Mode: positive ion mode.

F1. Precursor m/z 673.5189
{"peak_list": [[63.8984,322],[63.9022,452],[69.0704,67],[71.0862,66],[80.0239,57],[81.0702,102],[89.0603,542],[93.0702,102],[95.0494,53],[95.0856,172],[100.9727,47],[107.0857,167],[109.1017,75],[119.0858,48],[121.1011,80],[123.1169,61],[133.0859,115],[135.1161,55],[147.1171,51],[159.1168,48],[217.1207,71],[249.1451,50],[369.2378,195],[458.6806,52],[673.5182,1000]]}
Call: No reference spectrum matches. Formula: undetermined. By mass alone: 159.1168 C12H15+, 147.1171 C11H15+, 123.1169 C9H15+, 119.0858 C9H11+, 109.1017 C8H13+, 107.0857 C8H11+, 95.0856 C7H11+, 95.0494 C6H7O+, 93.0702 C7H9+, 89.0603 C4H9O2+, 81.0702 C6H9+, 69.0704 C5H9+. Possible markers: 89.0603 (polyethylene glycol unit). RT = 8.8 min

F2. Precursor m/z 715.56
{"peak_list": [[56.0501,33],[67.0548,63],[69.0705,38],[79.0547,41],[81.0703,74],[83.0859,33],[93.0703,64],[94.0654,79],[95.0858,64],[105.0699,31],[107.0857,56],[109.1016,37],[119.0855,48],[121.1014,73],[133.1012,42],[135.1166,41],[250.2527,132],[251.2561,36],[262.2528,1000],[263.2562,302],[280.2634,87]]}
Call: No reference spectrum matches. Formula: undetermined. By mass alone: 107.0857 C8H11+, 95.0858 C7H11+, 94.0654 C6H8N+, 93.0703 C7H9+, 81.0703 C6H9+, 67.0548 C5H7+. RT = 8.9 min

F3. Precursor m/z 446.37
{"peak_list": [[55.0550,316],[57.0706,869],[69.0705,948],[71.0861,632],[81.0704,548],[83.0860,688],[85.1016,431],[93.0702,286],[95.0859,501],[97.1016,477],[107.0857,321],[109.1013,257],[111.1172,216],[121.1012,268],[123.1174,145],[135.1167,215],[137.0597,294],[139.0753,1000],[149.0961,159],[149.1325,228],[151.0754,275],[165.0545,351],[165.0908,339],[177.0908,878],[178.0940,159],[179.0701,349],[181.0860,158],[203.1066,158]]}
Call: Best ion formula, uncertain: C29H49O3+. The selected precursor is its M+1 isotope peak. RT = 8.9 min

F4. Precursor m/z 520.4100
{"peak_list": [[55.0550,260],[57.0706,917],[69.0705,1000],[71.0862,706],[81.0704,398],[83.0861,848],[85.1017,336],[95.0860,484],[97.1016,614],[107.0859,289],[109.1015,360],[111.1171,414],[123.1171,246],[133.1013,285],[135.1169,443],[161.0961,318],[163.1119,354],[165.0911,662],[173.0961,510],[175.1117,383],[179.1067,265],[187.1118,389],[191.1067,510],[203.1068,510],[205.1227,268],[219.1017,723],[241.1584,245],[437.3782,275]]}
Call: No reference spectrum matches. Formula: undetermined. By mass alone: 163.1119 C11H15O+, 123.1171 C9H15+, 111.1171 C8H15+, 109.1015 C8H13+, 107.0859 C8H11+, 97.1016 C7H13+, 95.0860 C7H11+, 85.1017 C6H13+, 83.0861 C6H11+, 81.0704 C6H9+. RT = 8.8 min

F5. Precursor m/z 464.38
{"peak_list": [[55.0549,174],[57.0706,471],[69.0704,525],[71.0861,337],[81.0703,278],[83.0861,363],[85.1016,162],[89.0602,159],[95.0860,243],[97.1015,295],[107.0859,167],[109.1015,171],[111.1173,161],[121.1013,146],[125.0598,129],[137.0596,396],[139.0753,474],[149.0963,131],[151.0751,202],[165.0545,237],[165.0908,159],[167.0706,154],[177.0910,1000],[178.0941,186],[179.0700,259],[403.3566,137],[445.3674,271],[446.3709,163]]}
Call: Ion formula C29H51O4+; adduct and structure open. The selected precursor is its M+1 isotope peak. RT = 8.9 min

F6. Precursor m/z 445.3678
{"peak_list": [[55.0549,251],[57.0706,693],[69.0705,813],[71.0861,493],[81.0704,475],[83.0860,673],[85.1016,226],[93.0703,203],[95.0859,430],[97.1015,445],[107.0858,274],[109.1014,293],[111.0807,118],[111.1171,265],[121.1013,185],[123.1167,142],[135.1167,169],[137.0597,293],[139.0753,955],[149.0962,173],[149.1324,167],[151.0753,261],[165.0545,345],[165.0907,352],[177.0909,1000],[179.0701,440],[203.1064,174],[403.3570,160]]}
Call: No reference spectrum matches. Formula: undetermined. By mass alone: 149.1324 C11H17+, 149.0962 C10H13O+, 123.1167 C9H15+, 111.1171 C8H15+, 111.0807 C7H11O+, 109.1014 C8H13+, 107.0858 C8H11+, 97.1015 C7H13+, 95.0859 C7H11+, 93.0703 C7H9+, 85.1016 C6H13+, 83.0860 C6H11+, 81.0704 C6H9+, 71.0861 C5H11+, 69.0705 C5H9+. RT = 8.9 min

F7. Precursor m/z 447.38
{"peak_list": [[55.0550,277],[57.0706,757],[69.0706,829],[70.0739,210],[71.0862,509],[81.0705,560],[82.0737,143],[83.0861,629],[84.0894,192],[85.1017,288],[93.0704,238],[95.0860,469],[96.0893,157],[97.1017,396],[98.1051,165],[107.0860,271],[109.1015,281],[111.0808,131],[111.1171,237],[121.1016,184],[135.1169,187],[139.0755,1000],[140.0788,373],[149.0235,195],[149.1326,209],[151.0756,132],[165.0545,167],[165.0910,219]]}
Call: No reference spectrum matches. Formula: undetermined. By mass alone: 151.0756 C9H11O2+, 149.1326 C11H17+, 139.0755 C8H11O2+, 111.1171 C8H15+, 111.0808 C7H11O+, 109.1015 C8H13+, 107.0860 C8H11+, 97.1017 C7H13+, 95.0860 C7H11+, 93.0704 C7H9+, 85.1017 C6H13+, 83.0861 C6H11+, 81.0705 C6H9+. RT = 8.9 min

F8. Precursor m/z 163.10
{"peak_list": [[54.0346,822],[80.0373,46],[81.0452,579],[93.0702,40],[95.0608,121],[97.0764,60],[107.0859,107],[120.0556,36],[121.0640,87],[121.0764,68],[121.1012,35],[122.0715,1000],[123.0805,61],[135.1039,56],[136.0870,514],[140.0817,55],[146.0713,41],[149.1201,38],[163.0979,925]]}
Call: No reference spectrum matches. Formula: undetermined. By mass alone: 123.0805 C8H11O+, 122.0715 C6H8N3+, 121.0764 C7H9N2+, 107.0859 C8H11+, 95.0608 C5H7N2+, 81.0452 C4H5N2+. RT = 8.9 min

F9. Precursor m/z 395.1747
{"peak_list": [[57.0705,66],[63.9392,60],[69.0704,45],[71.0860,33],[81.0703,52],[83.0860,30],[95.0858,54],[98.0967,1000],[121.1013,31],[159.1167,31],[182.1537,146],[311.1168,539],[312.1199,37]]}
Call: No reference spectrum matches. Formula: undetermined. By mass alone: 98.0967 C6H12N+, 95.0858 C7H11+, 81.0703 C6H9+, 57.0705 C4H9+. RT = 8.8 min

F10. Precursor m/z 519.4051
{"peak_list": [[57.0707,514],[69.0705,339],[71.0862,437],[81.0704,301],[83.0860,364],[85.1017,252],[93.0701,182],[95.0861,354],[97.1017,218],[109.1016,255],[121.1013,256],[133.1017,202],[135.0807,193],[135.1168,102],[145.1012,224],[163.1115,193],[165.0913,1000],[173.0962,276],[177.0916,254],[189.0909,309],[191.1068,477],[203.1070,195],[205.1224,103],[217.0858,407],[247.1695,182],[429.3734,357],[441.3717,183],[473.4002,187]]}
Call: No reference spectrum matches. Formula: undetermined. By mass alone: 165.0913 C10H13O2+, 163.1115 C11H15O+, 145.1012 C11H13+, 135.0807 C9H11O+, 109.1016 C8H13+, 97.1017 C7H13+, 95.0861 C7H11+, 93.0701 C7H9+, 85.1017 C6H13+, 83.0860 C6H11+, 81.0704 C6H9+. RT = 8.9 min

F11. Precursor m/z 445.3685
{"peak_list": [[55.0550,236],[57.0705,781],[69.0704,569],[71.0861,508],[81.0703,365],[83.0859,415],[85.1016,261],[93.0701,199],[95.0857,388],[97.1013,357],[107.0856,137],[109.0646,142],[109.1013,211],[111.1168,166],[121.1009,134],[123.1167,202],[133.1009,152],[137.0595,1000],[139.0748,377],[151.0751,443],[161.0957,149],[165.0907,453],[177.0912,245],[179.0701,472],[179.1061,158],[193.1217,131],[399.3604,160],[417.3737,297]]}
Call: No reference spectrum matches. Formula: undetermined. By mass alone: 123.1167 C9H15+, 111.1168 C8H15+, 109.1013 C8H13+, 109.0646 C7H9O+, 107.0856 C8H11+, 97.1013 C7H13+, 95.0857 C7H11+, 93.0701 C7H9+, 85.1016 C6H13+, 83.0859 C6H11+, 81.0703 C6H9+, 71.0861 C5H11+, 69.0704 C5H9+. RT = 8.8 min

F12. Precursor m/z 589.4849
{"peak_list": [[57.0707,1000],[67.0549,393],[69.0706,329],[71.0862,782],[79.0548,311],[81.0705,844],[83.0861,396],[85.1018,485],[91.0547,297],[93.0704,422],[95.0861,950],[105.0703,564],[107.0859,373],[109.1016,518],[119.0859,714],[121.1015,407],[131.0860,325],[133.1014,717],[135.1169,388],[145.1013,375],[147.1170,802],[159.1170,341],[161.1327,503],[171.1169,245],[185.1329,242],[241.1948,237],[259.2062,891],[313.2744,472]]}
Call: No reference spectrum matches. Formula: undetermined. By mass alone: 171.1169 C13H15+, 161.1327 C12H17+, 159.1170 C12H15+, 147.1170 C11H15+, 145.1013 C11H13+, 131.0860 C10H11+, 119.0859 C9H11+, 109.1016 C8H13+, 107.0859 C8H11+, 105.0703 C8H9+, 95.0861 C7H11+, 93.0704 C7H9+, 91.0547 C7H7+, 85.1018 C6H13+, 83.0861 C6H11+, 79.0548 C6H7+. Possible markers: 91.0547 (benzyl or tropylium). RT = 8.9 min

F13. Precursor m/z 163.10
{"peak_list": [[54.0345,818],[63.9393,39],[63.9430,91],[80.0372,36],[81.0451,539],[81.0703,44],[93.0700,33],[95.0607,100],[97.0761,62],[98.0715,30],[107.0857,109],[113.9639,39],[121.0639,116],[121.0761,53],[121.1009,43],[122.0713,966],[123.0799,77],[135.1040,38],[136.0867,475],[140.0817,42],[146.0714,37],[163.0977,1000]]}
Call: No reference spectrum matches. Formula: undetermined. By mass alone: 107.0857 C8H11+, 95.0607 C5H7N2+, 81.0451 C4H5N2+. RT = 8.8 min

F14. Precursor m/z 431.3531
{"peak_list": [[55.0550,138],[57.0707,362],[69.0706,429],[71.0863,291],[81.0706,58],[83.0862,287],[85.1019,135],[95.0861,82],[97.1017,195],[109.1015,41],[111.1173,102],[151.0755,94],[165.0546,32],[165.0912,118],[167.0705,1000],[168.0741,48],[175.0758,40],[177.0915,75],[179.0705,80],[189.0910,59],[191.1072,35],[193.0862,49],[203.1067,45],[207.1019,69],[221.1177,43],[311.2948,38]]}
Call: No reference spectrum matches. Formula: undetermined. By mass alone: 167.0705 C9H11O3+, 165.0912 C10H13O2+, 151.0755 C9H11O2+, 111.1173 C8H15+, 97.1017 C7H13+, 95.0861 C7H11+. RT = 8.9 min

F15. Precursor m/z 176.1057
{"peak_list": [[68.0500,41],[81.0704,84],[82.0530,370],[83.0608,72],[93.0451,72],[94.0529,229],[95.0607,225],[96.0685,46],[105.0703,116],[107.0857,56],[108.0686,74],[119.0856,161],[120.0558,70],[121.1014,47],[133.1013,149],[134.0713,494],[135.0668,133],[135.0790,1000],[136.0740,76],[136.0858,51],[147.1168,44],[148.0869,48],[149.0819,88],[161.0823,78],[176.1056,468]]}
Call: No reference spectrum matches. Formula: undetermined. By mass alone: 161.0823 C8H9N4+, 149.0819 C7H9N4+, 135.0668 C6H7N4+, 134.0713 C7H8N3+, 120.0558 C6H6N3+, 119.0856 C9H11+, 107.0857 C8H11+, 105.0703 C8H9+, 81.0704 C6H9+. RT = 8.9 min

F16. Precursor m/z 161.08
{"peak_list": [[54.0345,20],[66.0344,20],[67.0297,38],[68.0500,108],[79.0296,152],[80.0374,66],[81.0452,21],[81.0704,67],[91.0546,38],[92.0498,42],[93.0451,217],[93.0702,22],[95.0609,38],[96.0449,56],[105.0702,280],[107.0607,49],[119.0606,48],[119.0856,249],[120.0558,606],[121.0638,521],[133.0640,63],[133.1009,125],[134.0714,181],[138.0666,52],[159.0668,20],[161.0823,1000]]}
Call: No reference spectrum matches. Formula: undetermined. By mass alone: 107.0607 C6H7N2+, 96.0449 C5H6NO+, 95.0609 C5H7N2+, 93.0451 C5H5N2+, 92.0498 C6H6N+, 81.0704 C6H9+, 79.0296 C4H3N2+, 68.0500 C4H6N+. RT = 8.9 min

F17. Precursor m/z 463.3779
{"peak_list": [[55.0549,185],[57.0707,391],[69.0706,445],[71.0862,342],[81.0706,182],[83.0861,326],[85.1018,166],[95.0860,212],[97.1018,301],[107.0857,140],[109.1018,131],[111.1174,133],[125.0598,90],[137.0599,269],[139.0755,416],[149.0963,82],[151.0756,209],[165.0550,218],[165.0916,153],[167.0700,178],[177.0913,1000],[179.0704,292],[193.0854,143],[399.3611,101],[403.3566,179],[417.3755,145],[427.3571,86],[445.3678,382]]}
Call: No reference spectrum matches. Formula: undetermined. By mass alone: 165.0916 C10H13O2+, 151.0756 C9H11O2+, 149.0963 C10H13O+, 139.0755 C8H11O2+, 137.0599 C8H9O2+, 125.0598 C7H9O2+, 111.1174 C8H15+, 109.1018 C8H13+, 107.0857 C8H11+, 97.1018 C7H13+, 95.0860 C7H11+, 85.1018 C6H13+, 83.0861 C6H11+. RT = 8.9 min

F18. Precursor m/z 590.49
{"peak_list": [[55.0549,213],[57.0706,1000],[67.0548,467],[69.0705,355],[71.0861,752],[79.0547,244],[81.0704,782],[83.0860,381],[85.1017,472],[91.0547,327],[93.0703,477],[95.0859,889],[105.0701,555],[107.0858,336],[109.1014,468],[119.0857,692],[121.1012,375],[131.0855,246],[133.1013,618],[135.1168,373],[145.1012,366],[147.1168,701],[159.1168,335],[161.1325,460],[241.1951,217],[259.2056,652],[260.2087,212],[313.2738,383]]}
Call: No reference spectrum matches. Formula: undetermined. By mass alone: 161.1325 C12H17+, 159.1168 C12H15+, 147.1168 C11H15+, 145.1012 C11H13+, 131.0855 C10H11+, 119.0857 C9H11+, 109.1014 C8H13+, 107.0858 C8H11+, 105.0701 C8H9+, 95.0859 C7H11+, 93.0703 C7H9+, 91.0547 C7H7+, 85.1017 C6H13+, 83.0860 C6H11+, 81.0704 C6H9+, 79.0547 C6H7+, 71.0861 C5H11+. Possible markers: 91.0547 (benzyl or tropylium). RT = 8.9 min

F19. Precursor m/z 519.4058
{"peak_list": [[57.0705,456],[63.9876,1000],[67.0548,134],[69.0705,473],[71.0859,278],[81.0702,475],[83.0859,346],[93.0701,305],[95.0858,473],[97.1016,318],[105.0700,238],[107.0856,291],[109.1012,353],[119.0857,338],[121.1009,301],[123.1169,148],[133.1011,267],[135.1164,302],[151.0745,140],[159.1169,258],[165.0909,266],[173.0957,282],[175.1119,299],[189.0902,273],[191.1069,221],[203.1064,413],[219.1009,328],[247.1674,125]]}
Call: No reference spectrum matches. Formula: undetermined. By mass alone: 159.1169 C12H15+, 123.1169 C9H15+, 119.0857 C9H11+, 109.1012 C8H13+, 107.0856 C8H11+, 105.0700 C8H9+, 97.1016 C7H13+, 95.0858 C7H11+, 93.0701 C7H9+, 83.0859 C6H11+, 81.0702 C6H9+, 71.0859 C5H11+, 69.0705 C5H9+, 67.0548 C5H7+, 57.0705 C4H9+. RT = 8.8 min

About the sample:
Organism or sample type: Euphorbiaceae
Mass spectrometer: Q-Exactive Plus
Preparation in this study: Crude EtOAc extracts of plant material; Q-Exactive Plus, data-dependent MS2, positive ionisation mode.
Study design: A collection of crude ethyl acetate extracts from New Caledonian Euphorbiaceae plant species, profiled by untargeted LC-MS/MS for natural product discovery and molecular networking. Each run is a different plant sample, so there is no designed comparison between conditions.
Extract: ethyl acetate
Setting: New Caledonia
Material: plant crude extract
Method: Q-Exactive Plus, ddMS2, positive mode
Study: New Caledonian Euphorbiaceae part1
Tags: euphorbiaceae, new-caledonia
